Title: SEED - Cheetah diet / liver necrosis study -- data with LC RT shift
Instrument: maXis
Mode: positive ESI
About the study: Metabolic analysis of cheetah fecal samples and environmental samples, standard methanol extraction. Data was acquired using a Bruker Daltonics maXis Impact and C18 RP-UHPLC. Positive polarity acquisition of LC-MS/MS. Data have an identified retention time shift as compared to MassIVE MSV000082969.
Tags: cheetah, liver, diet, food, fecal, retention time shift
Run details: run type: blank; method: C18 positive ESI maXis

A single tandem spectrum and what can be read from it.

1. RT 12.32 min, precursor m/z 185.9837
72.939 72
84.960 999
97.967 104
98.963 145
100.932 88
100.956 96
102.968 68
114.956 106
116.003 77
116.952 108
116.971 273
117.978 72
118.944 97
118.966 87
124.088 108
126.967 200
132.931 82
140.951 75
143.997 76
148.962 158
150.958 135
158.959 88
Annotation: Likely inorganic or metal-containing ion.
